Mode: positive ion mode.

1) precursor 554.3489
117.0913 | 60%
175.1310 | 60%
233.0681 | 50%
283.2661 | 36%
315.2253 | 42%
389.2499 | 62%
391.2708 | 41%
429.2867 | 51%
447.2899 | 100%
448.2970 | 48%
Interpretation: Formula candidates: C33H48NO6+, score 0.23. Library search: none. Retention 427 s.

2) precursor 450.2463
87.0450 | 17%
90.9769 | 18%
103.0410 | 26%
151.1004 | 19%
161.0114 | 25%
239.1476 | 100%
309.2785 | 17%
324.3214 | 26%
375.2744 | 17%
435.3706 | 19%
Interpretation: By mass alone: 87.0450 C4H7O2+. No confident formula. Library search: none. Retention 436 s.

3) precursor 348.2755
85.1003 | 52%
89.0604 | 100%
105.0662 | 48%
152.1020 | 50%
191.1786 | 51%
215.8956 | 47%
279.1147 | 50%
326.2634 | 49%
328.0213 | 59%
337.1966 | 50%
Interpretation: By mass alone: 89.0604 C4H9O2+, 85.1003 C6H13+. No confident formula. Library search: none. Retention 418 s.

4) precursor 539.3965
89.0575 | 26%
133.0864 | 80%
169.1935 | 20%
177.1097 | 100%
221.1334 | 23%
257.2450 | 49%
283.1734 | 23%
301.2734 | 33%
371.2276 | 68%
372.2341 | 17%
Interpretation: By mass alone: 169.1935 C12H25+. No confident formula. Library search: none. Retention 398 s.

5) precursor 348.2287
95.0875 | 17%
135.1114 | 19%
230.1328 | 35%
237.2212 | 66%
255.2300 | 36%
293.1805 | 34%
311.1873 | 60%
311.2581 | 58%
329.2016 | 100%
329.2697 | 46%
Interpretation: By mass alone: 135.1114 C5H15N2O2+, 95.0875 C7H11+. No confident formula. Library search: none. Retention 406 s.

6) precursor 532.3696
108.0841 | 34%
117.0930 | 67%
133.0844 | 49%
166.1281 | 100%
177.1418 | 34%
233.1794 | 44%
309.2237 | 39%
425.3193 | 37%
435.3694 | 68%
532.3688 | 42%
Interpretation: By mass alone: 117.0930 C6H13O2+. No confident formula. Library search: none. Retention 426 s.

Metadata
Sample origin: Homo sapiens
Mass spectrometer: maXis
Clinical group: healthy
Method: C18 reverse phase, ESI positive, maXis
Extract: ethanol-water 1:1
Material: facial skin swab
Project: Shiseido skin samples
